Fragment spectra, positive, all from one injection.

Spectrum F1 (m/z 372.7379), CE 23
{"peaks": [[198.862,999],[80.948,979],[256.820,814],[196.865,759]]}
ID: Reads as inorganic or metal-containing ion. Estimated probability 0.80. Retention 1.7 min.

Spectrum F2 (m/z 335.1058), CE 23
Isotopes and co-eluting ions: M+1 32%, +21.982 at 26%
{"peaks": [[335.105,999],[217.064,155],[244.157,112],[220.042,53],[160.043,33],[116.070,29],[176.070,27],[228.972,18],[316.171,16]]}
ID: Tentatively Penicillin G, CC1(C)SC2C(NC(=O)Cc3ccccc3)C(=O)N2C1C(=O)O or a related isomer (C16H18N2O4S, [M+H]+). Class: Peptidomimetics. Estimated probability 0.56. Retention 1.6 min.
Assigned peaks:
- 335.105 C16H19N2O4S+ precursor
- 220.042 C11H10NO2S+
- 217.064 C8H13N2O3S+
- 176.070 C10H10NO2+
- 160.043 C6H10NO2S+
- 116.070 C5H10NO2+
Ranked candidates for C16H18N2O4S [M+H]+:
- Penicillin G, CC1(C)SC2C(NC(=O)Cc3ccccc3)C(=O)N2C1C(=O)O 56%
- CC1(C)SC(C2N=C(Cc3ccccc3)OC2=O)NC1C(=O)O 9%
- CC(C)(S)C1C(=O)OC2C(NC(=O)Cc3ccccc3)C(=O)N21 6%
- CC1(C)SC2(NC(=O)Cc3ccccc3)CC(=O)N2C1C(=O)O 5%
- CC1(C(=O)O)CSC2C(NC(=O)Cc3ccccc3)C(=O)N2C1 4%
- other 20%

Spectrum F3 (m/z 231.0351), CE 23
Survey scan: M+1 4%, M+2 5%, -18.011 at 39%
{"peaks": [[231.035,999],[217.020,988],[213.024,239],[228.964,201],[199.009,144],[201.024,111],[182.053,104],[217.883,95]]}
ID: Reads as metal adduct ion. Estimated probability 0.51. Retention 1.8 min.

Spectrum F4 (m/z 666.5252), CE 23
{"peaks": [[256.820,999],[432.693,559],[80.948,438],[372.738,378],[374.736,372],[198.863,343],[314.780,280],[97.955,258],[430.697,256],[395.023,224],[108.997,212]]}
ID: Reads as inorganic or metal-containing ion. Estimated probability 0.80. Retention 1.9 min.

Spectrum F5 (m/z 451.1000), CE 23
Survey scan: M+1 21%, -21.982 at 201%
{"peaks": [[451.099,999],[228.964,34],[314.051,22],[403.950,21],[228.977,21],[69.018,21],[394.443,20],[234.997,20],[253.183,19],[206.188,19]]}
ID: Ion formula probably C22H20NaO9+. This ion alone may not settle the call. Retention 1.8 min.

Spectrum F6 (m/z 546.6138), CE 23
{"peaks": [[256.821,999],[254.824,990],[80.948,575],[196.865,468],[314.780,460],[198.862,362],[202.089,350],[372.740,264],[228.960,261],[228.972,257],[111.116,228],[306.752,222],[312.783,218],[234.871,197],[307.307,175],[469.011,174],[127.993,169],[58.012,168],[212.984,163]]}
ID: Reads as inorganic or metal-containing ion. Estimated probability 0.80. Retention 1.6 min.

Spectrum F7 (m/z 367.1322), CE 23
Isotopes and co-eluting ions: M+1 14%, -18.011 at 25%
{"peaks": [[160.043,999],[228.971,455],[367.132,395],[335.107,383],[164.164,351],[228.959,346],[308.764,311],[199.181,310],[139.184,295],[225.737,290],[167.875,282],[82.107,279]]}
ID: Ion formula C17H23N2O5S+; adduct and structure open. A better scan would help confirm this. Much of the strong signal is not assigned to this ion. Retention 1.8 min.

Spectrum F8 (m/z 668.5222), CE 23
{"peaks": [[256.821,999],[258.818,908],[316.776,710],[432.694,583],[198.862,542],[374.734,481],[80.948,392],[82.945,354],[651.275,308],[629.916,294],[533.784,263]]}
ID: Reads as inorganic or metal-containing ion. Estimated probability 0.80. Retention 1.7 min.

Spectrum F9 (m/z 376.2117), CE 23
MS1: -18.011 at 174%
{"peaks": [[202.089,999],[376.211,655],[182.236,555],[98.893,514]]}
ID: Ion formula probably C21H30NO5+. This ion alone may not settle the call. Much of the strong signal is not assigned to this ion. Retention 1.9 min.

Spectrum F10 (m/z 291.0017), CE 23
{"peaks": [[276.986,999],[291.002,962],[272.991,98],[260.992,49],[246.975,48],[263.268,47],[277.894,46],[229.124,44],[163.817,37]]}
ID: Reads as inorganic or metal-containing ion. Estimated probability 0.80. Retention 1.7 min.

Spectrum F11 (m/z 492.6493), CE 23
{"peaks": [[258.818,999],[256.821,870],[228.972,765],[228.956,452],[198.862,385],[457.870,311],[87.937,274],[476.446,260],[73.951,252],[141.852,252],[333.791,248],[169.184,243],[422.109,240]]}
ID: Reads as inorganic or metal-containing ion. Estimated probability 0.65. Retention 1.7 min.

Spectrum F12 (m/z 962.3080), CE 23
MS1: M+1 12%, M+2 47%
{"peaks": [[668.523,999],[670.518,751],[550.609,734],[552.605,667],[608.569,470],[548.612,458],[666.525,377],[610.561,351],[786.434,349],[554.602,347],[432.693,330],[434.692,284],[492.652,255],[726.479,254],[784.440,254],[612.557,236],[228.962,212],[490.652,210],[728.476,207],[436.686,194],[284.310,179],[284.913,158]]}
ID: Ion formula probably C48H52NO20+. This ion alone may not settle the call. Much of the strong signal is not assigned to this ion. Retention 1.6 min.

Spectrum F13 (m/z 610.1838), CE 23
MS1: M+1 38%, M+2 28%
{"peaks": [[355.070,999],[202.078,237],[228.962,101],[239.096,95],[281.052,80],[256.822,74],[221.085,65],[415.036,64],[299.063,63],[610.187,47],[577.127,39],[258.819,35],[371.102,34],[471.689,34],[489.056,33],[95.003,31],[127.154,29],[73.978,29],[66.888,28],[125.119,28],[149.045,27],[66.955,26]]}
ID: Reads as siloxane background ion. Estimated probability 0.95. Retention 1.8 min.

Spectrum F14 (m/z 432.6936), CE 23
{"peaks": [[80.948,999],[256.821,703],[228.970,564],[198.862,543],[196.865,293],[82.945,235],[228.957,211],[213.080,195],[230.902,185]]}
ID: Reads as inorganic or metal-containing ion. Estimated probability 0.80. Retention 1.6 min.

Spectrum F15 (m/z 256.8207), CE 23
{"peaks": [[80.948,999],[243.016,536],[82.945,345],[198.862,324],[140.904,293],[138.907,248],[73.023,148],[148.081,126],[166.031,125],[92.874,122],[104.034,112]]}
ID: Reads as inorganic or metal-containing ion. Estimated probability 0.80. The spectrum may be mixed. Retention 1.8 min.

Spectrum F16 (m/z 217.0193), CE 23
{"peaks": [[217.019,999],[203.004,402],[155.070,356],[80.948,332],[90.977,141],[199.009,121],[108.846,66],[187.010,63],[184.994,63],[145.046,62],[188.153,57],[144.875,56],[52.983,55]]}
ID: Mass differences fit H2O to 199.009, CH2O to 187.010, CH4O to 184.994. Retention 1.7 min.

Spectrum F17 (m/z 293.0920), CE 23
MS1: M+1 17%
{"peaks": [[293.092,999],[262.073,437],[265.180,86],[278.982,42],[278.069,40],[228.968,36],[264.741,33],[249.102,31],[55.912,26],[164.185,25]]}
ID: Candidate ion formulas, none certain: C17H13N2O3+ (47% of fragment height). If right, neutral C17H12N2O3, [M+H]+. Retention 1.9 min.

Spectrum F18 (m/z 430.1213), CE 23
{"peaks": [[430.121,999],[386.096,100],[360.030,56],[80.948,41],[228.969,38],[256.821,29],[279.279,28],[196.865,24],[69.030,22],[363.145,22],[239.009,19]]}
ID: Ion formula probably C22H21O9+. What was isolated is the M+1 isotope of that ion. The spectrum may be mixed. Retention 1.9 min.

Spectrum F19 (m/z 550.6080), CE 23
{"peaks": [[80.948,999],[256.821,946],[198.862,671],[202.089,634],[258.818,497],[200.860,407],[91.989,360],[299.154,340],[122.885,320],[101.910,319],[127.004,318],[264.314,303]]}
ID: Reads as inorganic or metal-containing ion. Estimated probability 0.65. Retention 1.6 min.

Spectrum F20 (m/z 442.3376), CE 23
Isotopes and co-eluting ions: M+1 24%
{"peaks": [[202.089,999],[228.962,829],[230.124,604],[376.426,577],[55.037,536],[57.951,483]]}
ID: Ion formula probably C21H48NO8+. This ion alone may not settle the call. Retention 1.7 min.

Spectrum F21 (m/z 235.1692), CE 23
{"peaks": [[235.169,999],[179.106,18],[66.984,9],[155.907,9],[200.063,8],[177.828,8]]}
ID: Ion formula probably C15H23O2+. Retention 1.8 min.

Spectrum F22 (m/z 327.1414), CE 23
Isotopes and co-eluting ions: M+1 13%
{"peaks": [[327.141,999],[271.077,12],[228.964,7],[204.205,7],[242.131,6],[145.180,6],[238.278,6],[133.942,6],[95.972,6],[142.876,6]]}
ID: Ion formula C14H24NaO7+; adduct and structure open. A better scan would help confirm this. Retention 1.8 min.

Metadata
Organism or sample type: Homo sapiens
MS platform: Thermo Orbitrap Exploris 240
Preparation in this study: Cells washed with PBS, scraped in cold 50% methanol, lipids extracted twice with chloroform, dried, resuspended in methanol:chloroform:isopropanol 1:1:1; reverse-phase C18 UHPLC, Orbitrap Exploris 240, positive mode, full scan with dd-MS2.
This injection: treatment: HCMV infection (TB40/E-GFP); material: cultured fibroblast cells; time: 24 hours post infection; strain: HFF-hTERT fibroblasts
Data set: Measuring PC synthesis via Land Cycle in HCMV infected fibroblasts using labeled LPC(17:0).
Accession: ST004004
